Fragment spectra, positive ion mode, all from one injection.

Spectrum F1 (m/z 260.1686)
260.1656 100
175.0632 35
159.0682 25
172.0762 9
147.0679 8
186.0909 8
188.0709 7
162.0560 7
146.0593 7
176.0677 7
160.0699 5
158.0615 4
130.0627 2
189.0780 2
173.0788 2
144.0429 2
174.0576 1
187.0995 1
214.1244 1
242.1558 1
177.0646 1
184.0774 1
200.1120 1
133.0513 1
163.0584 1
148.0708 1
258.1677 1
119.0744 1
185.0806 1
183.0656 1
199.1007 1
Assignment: Reads as calcium adduct ion (CaC15H26N+). It comes off at 4.0 min.

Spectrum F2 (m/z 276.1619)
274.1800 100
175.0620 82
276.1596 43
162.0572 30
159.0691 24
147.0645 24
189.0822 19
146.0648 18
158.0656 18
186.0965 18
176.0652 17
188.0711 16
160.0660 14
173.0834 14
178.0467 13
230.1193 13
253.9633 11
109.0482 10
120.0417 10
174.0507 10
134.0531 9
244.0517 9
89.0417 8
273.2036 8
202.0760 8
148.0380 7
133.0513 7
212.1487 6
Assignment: Tentative composition C16H22NO3+. Much of the strong signal is not assigned to this ion. It comes off at 4.0 min.

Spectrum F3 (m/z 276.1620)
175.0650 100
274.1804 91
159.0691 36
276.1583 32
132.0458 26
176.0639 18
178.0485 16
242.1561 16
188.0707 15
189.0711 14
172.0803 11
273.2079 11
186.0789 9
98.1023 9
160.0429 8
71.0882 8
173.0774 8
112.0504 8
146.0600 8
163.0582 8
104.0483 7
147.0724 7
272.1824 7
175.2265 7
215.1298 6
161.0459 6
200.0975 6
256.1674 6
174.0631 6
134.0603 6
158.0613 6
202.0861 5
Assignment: Reads as calcium adduct ion (CaC15H26NO+). It comes off at 4.1 min.

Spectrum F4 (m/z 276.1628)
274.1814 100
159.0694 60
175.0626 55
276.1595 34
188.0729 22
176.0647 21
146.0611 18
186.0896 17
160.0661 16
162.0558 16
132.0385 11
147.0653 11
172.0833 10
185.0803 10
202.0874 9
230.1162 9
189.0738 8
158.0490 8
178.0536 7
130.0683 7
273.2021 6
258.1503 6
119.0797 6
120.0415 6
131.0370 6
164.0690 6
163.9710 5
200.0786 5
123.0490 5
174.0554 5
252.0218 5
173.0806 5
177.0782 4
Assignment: C16H22NO3+; most likely C16H21NO3 as [M+H]+. No structure assigned. It comes off at 4.1 min.

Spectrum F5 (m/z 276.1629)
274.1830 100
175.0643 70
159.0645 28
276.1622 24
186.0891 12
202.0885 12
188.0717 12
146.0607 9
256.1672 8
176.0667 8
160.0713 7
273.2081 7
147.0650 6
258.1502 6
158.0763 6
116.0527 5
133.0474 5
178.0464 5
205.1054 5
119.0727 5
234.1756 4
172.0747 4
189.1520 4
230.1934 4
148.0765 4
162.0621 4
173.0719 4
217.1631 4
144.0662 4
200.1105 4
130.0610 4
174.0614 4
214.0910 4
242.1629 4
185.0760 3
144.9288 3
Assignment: The ion is C16H22NO3+. A better scan would help confirm this. It comes off at 4.1 min.

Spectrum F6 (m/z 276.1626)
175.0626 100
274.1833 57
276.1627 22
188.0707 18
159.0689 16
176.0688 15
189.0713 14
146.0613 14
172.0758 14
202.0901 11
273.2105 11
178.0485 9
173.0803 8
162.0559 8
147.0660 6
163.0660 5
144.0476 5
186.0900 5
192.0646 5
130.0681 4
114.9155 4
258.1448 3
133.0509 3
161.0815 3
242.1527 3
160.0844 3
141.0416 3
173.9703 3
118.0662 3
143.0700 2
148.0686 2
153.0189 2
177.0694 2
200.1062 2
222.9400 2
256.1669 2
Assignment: C16H22NO3+; most likely C16H21NO3 as [M+H]+. No structure assigned. Likely class: Quinolines and derivatives. A better scan would help confirm this. It comes off at 4.2 min.
Structure candidates, most likely first: 2-heptyl-1,3-dihydroxyquinolin-4-one, CCCCCCCc1c(O)c(=O)c2ccccc2n1O as [M+H]+ (0.13); 1-hydroxy-2-(7-hydroxyheptyl)quinolin-1-ium-4-ol, OCCCCCCCc1cc(O)c2ccccc2[n+]1O as [M+H]+ (0.10); 3-hydroxy-2-(7-hydroxyheptyl)-1H-quinolin-4-one, OCCCCCCCc1nc2ccccc2c(O)c1O as [M+H]+ (in silico) (0.09); not listed (0.68)
Peak formulas, by exact mass: 192.0646 = C10H10NO3+ (C6H12 lost); 188.0707 = C11H10NO2+ (C5H12O lost); 186.0900 = C12H12NO+ (C4H10O2 lost); 178.0485 = C9H8NO3+ (C7H14 lost); 172.0758 = C11H10NO+ (C5H12O2 lost); 162.0559 = C9H8NO2+ (C7H14O lost); 146.0613 = C9H8NO+ (C7H14O2 lost)

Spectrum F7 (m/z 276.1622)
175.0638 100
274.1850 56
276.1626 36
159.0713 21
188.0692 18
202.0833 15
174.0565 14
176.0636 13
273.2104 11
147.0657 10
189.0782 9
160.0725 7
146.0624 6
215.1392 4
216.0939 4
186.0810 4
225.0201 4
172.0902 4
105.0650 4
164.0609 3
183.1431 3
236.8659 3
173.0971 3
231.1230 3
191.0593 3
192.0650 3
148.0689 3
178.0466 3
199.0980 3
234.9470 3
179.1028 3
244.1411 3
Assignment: C16H22NO3+; most likely C16H21NO3 as [M+H]+. No structure assigned. Likely class: Quinolines and derivatives. It comes off at 4.3 min.
Structure candidates, most likely first: 2-heptyl-1,3-dihydroxyquinolin-4-one, CCCCCCCc1c(O)c(=O)c2ccccc2n1O as [M+H]+ (0.14); 1-hydroxy-2-(7-hydroxyheptyl)quinolin-1-ium-4-ol, OCCCCCCCc1cc(O)c2ccccc2[n+]1O as [M+H]+ (0.11); 3-hydroxy-2-(7-hydroxyheptyl)-1H-quinolin-4-one, OCCCCCCCc1nc2ccccc2c(O)c1O as [M+H]+ (in silico) (0.11); not listed (0.64)
Peak formulas, by exact mass: 276.1626 = precursor; 188.0692 = C11H10NO2+ (C5H12O lost); 174.0565 = C10H8NO2+ (C6H14O lost)

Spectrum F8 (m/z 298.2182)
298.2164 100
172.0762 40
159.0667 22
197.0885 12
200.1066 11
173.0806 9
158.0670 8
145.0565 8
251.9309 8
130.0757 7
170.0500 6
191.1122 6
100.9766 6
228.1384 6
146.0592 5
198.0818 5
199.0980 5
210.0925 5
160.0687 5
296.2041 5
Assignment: C20H28NO+; most likely C20H27NO as [M+H]+. No structure assigned. It comes off at 4.3 min.

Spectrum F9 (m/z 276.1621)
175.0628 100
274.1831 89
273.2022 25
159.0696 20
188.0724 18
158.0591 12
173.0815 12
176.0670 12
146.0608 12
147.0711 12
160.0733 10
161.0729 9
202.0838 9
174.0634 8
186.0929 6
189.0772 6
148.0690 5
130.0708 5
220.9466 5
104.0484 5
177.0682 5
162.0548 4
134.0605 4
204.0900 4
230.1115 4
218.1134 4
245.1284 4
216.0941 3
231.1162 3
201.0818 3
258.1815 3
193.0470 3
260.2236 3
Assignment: C16H22NO3+; most likely C16H21NO3 as [M+H]+. No structure assigned. Likely class: Quinolines and derivatives. A better scan would help confirm this. It comes off at 4.3 min.
Structure candidates, most likely first: 2-heptyl-1,3-dihydroxyquinolin-4-one, CCCCCCCc1c(O)c(=O)c2ccccc2n1O as [M+H]+ (0.13); 1-hydroxy-2-(7-hydroxyheptyl)quinolin-1-ium-4-ol, OCCCCCCCc1cc(O)c2ccccc2[n+]1O as [M+H]+ (0.10); 3-hydroxy-2-(7-hydroxyheptyl)-1H-quinolin-4-one, OCCCCCCCc1nc2ccccc2c(O)c1O as [M+H]+ (in silico) (0.09); not listed (0.68)
Peak formulas, by exact mass: 202.0838 = C12H12NO2+ (C4H10O lost); 188.0724 = C11H10NO2+ (C5H12O lost); 186.0929 = C12H12NO+ (C4H10O2 lost); 162.0548 = C9H8NO2+ (C7H14O lost); 158.0591 = C10H8NO+ (C6H14O2 lost); 146.0608 = C9H8NO+ (C7H14O2 lost); 134.0605 = C8H8NO+ (C8H14O2 lost); 104.0484 = C7H6N+ (C9H16O3 lost)

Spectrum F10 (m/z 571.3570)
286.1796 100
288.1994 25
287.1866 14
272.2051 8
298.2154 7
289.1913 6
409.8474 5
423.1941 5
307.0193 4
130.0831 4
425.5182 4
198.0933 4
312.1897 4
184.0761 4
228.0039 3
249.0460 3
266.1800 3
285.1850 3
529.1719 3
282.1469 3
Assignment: C36H47N2O4+; most likely C18H23NO2 as [2M+H]+. No structure assigned. This ion alone may not settle the call. It comes off at 4.3 min.
Peak formulas, by exact mass: 298.2154 = C20H28NO+; 289.1913 = C17H25N2O2+; 286.1796 = C18H24NO2+

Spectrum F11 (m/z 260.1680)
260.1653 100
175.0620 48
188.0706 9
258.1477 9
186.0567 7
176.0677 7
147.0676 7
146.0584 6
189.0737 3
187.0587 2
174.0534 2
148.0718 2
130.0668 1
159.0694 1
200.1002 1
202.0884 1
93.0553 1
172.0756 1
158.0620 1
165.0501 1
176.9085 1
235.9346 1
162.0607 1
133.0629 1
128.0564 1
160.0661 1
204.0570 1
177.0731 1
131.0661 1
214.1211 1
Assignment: C16H22NO2+; most likely C16H21NO2 as [M+H]+. No structure assigned. It comes off at 4.3 min.
Structure candidates for C16H21NO2 [M+H]+, most likely first: 2-heptyl-3-hydroxy-4(1H)-Quinolone, CCCCCCCc1nc2ccccc2c(O)c1O (0.25); not listed (0.75)
Peak formulas, by exact mass: 260.1653 = precursor; 188.0706 = C11H10NO2+ (C5H12 lost); 146.0584 = C9H8NO+ (C7H14O lost)

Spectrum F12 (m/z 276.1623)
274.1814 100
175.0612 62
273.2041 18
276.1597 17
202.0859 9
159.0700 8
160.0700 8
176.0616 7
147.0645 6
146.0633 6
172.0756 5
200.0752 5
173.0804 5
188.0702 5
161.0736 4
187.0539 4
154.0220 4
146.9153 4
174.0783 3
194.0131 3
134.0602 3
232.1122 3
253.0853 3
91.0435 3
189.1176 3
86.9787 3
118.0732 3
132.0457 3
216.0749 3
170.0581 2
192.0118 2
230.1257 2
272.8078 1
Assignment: C16H22NO3+; most likely C16H21NO3 as [M+H]+. No structure assigned. Much of the strong signal is not assigned to this ion. It comes off at 4.3 min.

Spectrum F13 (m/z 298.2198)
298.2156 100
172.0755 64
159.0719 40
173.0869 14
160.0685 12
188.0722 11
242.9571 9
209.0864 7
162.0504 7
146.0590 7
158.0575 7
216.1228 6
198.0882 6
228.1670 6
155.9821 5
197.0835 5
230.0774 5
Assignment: The ion is C20H28NO+. A better scan would help confirm this. It comes off at 4.3 min.

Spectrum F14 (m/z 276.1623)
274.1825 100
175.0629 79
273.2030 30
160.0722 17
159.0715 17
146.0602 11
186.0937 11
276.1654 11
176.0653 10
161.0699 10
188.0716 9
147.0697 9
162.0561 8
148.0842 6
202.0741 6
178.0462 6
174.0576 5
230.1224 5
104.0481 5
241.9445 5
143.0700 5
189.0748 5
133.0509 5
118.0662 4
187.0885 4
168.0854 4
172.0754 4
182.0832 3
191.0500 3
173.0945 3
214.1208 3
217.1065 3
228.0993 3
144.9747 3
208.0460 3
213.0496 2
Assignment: The ion is C16H22NO3+. A better scan would help confirm this. Much of the strong signal is not assigned to this ion. It comes off at 4.4 min.

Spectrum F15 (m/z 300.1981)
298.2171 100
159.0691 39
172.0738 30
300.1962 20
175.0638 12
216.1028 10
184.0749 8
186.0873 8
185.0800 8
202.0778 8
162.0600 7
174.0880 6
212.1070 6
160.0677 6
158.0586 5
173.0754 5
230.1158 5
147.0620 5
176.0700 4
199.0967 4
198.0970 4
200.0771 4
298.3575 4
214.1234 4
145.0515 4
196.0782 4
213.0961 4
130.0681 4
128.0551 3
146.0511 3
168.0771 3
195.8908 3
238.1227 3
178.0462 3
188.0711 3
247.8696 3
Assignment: Reads as calcium adduct ion (CaC18H30N+). It comes off at 4.4 min.

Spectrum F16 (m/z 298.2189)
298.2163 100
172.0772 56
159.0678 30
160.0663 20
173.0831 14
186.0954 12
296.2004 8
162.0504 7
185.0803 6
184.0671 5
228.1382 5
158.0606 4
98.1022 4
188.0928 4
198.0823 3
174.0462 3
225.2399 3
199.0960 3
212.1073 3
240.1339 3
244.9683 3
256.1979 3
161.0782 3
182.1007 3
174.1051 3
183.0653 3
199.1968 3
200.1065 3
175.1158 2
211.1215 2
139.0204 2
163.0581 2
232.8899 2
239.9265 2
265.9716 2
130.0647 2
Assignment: C20H28NO+; most likely C20H27NO as [M+H]+. No structure assigned. Likely class: Quinolines and derivatives. It comes off at 4.5 min.
Peak formulas, by exact mass: 298.2163 = precursor; 228.1382 = C15H18NO+ (C5H10 lost); 212.1073 = C14H14NO+ (C6H14 lost); 200.1065 = C13H14NO+ (C7H14 lost); 172.0772 = C11H10NO+ (C9H18 lost); 158.0606 = C10H8NO+ (C10H20 lost)

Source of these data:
Species: Pseudomonas aeruginosa
Acquired on: microTOF LC
Run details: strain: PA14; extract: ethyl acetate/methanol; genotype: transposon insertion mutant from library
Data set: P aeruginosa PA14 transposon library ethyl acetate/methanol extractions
Keywords: proteomics
